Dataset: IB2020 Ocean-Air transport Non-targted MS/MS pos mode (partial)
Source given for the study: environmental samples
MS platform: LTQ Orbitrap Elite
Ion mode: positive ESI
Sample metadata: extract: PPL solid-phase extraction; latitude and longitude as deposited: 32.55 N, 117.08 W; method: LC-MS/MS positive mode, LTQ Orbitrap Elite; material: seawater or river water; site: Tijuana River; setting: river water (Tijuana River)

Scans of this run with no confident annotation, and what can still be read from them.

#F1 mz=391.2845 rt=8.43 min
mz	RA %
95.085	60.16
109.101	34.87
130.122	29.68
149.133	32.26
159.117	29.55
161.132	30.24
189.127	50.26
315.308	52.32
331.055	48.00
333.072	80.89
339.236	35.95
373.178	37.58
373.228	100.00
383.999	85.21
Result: Best ion formula, uncertain: C24H39O4+.

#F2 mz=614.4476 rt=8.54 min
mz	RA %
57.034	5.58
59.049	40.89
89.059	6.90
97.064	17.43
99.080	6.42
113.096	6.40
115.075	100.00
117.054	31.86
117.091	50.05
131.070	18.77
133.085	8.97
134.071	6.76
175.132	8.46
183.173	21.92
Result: Fragments: 117.091 C6H13O2+, 115.075 C6H11O2+, 59.049 C3H7O+. C30H64NO11+; most likely C30H60O11 as [M+NH4]+. No structure assigned. Class: Organooxygen compounds. Estimated probability 0.90.
Ranked candidates for C30H60O11 [M+NH4]+: CC(O)COC(C)COC(C)COC(C)COC(C)COC(C)COC(C)COC(C)COC(C)COCC1CO1 (in silico), p=13%; none of these, p=87%

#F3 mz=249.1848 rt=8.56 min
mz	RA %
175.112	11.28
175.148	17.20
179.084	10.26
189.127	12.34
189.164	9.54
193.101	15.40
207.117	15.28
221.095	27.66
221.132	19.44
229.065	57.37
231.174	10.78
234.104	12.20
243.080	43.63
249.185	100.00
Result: Mass differences fit H2O to 231.174. The ion is C16H25O2+. A better scan would help confirm this.

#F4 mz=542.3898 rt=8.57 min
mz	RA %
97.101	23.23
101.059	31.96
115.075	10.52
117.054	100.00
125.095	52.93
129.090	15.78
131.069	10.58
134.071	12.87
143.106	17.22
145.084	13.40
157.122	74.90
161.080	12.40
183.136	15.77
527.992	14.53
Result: C26H56NO10+; most likely C26H52O10 as [M+NH4]+. No structure assigned. A better scan would help confirm this. Estimated probability 0.77.
Ranked candidates for C26H52O10 [M+NH4]+: CC(=O)OCC(C)OCC(C)OCC(C)OCC(C)OCC(C)OCC(C)OCC(C)OCC(C)O (in silico), p=11%; CC(=O)OCCCOCCCOCCCOCCCOCCCOCCCOCCCOCCCO, p=6%; none of these, p=83%

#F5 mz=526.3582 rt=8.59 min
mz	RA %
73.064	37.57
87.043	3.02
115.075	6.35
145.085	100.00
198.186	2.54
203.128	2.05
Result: Best ion formula, uncertain: C25H52NO10+. Estimated probability 0.65.

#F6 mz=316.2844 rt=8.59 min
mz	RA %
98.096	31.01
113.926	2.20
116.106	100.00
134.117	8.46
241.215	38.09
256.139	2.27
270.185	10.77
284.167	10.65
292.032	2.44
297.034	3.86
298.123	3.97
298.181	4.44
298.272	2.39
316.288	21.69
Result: Tentatively N,N-bis(2-hydroxyethyl)tetradecanamide, CCCCCCCCCCCCCC(=O)N(CCO)CCO or a related isomer (C18H37NO3, [M+H]+). Class: Fatty Acyls. A better scan would help confirm this. Estimated probability 0.67.
Ranked candidates for C18H37NO3 [M+H]+: N,N-bis(2-hydroxyethyl)tetradecanamide, CCCCCCCCCCCCCC(=O)N(CCO)CCO, p=67%; none of these, p=33%

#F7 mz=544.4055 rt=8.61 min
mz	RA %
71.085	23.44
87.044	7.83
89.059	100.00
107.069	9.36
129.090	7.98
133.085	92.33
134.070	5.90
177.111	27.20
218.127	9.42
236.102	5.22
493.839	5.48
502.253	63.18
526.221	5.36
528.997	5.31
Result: C26H58NO10+; most likely C26H54O10 as [M+NH4]+. No structure assigned. Class: Organooxygen compounds. A better scan would help confirm this. Estimated probability 0.87.
Ranked candidates for C26H54O10 [M+NH4]+: CCCCCCCCOCCOCCOCCOCCOCCOCCOCCOCCOCCO, p=28%; none of these, p=72%

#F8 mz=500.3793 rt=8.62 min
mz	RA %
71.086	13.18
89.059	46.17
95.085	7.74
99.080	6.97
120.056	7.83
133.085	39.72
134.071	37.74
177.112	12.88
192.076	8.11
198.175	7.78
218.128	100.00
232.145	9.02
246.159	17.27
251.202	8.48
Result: The ion is C24H54NO9+. A better scan would help confirm this.

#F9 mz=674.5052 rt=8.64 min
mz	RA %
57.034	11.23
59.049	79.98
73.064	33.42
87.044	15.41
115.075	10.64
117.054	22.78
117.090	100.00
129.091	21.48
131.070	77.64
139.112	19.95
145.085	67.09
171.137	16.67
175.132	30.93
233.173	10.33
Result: [M+NH4]+ of C33H68O12, probably PPG (11), CC(O)COC(C)COC(C)COC(C)COC(C)COC(C)COC(C)COC(C)COC(C)COC(C)COC(C)CO. Class: Organooxygen compounds. Estimated probability 0.78.
Ranked candidates for C33H68O12 [M+NH4]+: PPG (11), CC(O)COC(C)COC(C)COC(C)COC(C)COC(C)COC(C)COC(C)COC(C)COC(C)COC(C)CO, p=78%; none of these, p=22%

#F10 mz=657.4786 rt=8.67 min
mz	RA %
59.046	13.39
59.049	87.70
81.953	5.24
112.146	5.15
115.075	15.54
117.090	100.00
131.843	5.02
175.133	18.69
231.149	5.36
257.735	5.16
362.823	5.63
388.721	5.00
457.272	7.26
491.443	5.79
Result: [M+H]+ of C33H68O12; best candidate, uncertain: PPG (11), CC(O)COC(C)COC(C)COC(C)COC(C)COC(C)COC(C)COC(C)COC(C)COC(C)COC(C)CO. A better scan would help confirm this. Estimated probability 0.55.
Ranked candidates for C33H68O12 [M+H]+: PPG (11), CC(O)COC(C)COC(C)COC(C)COC(C)COC(C)COC(C)COC(C)COC(C)COC(C)COC(C)CO, p=55%; none of these, p=45%

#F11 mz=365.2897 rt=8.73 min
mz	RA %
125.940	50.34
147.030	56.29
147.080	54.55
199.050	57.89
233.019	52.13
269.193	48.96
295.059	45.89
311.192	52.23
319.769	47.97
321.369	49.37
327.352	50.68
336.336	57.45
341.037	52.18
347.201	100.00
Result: The ion is C19H41O6+. A better scan would help confirm this.

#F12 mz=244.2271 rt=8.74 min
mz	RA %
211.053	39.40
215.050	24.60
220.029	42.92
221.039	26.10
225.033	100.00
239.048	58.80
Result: Best ion formula, uncertain: C14H30NO2+. A better scan would help confirm this.

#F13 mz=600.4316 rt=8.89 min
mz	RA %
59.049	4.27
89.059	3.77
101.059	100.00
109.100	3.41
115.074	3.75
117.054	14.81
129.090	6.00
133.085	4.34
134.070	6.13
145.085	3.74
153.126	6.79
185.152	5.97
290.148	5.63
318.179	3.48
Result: C29H62NO11+; most likely C29H58O11 as [M+NH4]+. No structure assigned. A better scan would help confirm this. Estimated probability 0.77.

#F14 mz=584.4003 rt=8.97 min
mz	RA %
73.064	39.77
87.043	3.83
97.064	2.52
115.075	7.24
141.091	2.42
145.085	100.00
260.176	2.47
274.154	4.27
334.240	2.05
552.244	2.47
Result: Low-mass fragments fit 145.085 C7H13O3+, 115.075 C6H11O2+, 73.064 C4H9O+.

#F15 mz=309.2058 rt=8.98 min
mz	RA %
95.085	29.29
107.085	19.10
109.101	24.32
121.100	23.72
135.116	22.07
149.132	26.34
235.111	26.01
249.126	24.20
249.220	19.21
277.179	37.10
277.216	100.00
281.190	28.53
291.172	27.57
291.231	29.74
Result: Mass differences fit CH4O to 277.179. Peaks explained: 277.179 C17H25O3+, 149.132 C11H17+, 95.085 C7H11+. The ion is C18H29O4+.

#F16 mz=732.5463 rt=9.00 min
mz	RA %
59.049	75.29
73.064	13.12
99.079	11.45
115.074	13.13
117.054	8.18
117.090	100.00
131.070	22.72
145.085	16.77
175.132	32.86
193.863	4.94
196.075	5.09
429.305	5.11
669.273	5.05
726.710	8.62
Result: Fragments: 175.132 C9H19O3+, 131.070 C6H11O3+, 117.090 C6H13O2+, 59.049 C3H7O+. [M+NH4]+ of C36H74O13, probably PPG (12), CC(O)COC(C)COC(C)COC(C)COC(C)COC(C)COC(C)COC(C)COC(C)COC(C)COC(C)COC(C)CO. Class: Organooxygen compounds. Estimated probability 0.90.
Ranked candidates for C36H74O13 [M+NH4]+: PPG (12), CC(O)COC(C)COC(C)COC(C)COC(C)COC(C)COC(C)COC(C)COC(C)COC(C)COC(C)COC(C)CO, p=90%; none of these, p=10%

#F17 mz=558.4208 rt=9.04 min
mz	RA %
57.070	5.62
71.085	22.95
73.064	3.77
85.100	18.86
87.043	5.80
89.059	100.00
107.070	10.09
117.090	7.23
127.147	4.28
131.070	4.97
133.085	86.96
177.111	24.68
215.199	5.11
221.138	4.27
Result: Peaks explained: 177.111 C8H17O4+, 89.059 C4H9O2+. [M+NH4]+ of C27H56O10; best candidate, uncertain: CCCCCCCCCOCCOCCOCCOCCOCCOCCOCCOCCOCCO. Class: Organooxygen compounds. Estimated probability 0.53.
Ranked candidates for C27H56O10 [M+NH4]+: CCCCCCCCCOCCOCCOCCOCCOCCOCCOCCOCCOCCO, p=53%; none of these, p=47%

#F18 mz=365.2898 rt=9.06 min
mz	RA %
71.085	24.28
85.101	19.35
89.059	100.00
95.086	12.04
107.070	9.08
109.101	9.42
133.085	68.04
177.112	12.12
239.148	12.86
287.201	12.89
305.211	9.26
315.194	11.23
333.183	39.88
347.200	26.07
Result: Low-mass fragments fit 109.101 C8H13+, 107.070 C4H11O3+, 95.086 C7H11+, 89.059 C4H9O2+, 85.101 C6H13+, 71.085 C5H11+.

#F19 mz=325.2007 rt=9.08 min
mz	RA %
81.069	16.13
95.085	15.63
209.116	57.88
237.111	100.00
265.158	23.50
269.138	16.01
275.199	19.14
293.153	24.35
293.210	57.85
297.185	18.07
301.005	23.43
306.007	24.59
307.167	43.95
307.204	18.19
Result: Mass differences fit C4H8 to 269.138. Best ion formula, uncertain: C18H29O5+. A better scan would help confirm this.

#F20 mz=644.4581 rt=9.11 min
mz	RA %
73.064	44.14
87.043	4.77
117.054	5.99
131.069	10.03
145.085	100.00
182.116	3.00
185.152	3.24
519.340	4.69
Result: C31H66NO12+; most likely C31H62O12 as [M+NH4]+. No structure assigned. Estimated probability 0.73.

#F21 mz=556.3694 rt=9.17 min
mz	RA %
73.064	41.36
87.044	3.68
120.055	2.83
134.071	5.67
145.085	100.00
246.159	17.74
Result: Best ion formula, uncertain: C26H54NO11+. A better scan would help confirm this. Estimated probability 0.72.

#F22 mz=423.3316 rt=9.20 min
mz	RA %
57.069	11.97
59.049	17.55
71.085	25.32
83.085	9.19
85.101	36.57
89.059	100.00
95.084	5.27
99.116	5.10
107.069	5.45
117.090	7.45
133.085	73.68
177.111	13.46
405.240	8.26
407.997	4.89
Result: Tentatively CCCCCCCCCCOCCOCCOCCOCCOCCOCCO or a related isomer (C22H46O7, [M+H]+). Estimated probability 0.57.
Ranked candidates for C22H46O7 [M+H]+: CCCCCCCCCCOCCOCCOCCOCCOCCOCCO, p=57%; none of these, p=43%

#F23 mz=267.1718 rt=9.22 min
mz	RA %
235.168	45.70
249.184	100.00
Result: The ion is C12H28O4P+. A better scan would help confirm this.

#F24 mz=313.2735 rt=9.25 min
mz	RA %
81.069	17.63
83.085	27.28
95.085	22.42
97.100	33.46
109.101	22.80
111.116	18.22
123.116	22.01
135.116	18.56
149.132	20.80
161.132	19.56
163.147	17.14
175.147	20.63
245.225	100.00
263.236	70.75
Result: Probably FA 18:1;O methyl ester, C19H36O3, as [M+H]+. Estimated probability 0.73.

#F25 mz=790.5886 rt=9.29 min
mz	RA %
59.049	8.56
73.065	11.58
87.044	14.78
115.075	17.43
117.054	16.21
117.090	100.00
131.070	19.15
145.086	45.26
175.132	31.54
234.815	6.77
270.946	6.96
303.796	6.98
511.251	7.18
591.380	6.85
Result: [M+NH4]+ of C39H80O14; best candidate, uncertain: CC(O)COC(C)COC(C)COC(C)COC(C)COC(C)COC(C)COC(C)COC(C)COC(C)COC(C)COC(C)COC(C)CO. Class: Organooxygen compounds. A better scan would help confirm this. Estimated probability 0.69.
Ranked candidates for C39H80O14 [M+NH4]+: CC(O)COC(C)COC(C)COC(C)COC(C)COC(C)COC(C)COC(C)COC(C)COC(C)COC(C)COC(C)COC(C)CO, p=69%; none of these, p=31%

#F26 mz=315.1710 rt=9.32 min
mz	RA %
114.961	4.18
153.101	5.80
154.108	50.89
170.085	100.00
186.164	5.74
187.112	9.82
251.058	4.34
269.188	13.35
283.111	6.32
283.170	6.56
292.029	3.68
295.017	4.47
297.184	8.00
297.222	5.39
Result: Probably not a sample metabolite as such: calcium adduct ion, CaC14H29NO4+. Estimated probability 0.52.

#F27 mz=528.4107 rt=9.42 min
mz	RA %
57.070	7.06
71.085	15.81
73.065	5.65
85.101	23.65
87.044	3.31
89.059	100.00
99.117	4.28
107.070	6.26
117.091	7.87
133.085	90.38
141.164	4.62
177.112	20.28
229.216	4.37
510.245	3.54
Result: Likely CCCCCCCCCCOCCOCCOCCOCCOCCOCCOCCOCCO or a close isomer (C26H54O9, [M+NH4]+). Estimated probability 0.71.
Ranked candidates for C26H54O9 [M+NH4]+: CCCCCCCCCCOCCOCCOCCOCCOCCOCCOCCOCCO, p=71%; none of these, p=29%

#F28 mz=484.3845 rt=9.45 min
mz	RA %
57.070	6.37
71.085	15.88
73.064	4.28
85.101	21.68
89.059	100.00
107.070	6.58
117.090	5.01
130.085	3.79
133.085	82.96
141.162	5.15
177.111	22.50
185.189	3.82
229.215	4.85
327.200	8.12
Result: Tentatively CCCCCCCCCCOCCOCCOCCOCCOCCOCCOCCO or a related isomer (C24H50O8, [M+NH4]+). Estimated probability 0.66.
Ranked candidates for C24H50O8 [M+NH4]+: CCCCCCCCCCOCCOCCOCCOCCOCCOCCOCCO, p=66%; none of these, p=34%

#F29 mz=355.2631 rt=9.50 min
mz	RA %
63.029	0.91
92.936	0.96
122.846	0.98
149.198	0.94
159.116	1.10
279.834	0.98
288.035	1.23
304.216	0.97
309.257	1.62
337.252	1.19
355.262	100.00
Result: Mass differences fit H2O to 337.252. Best ion formula, uncertain: C24H35O2+.
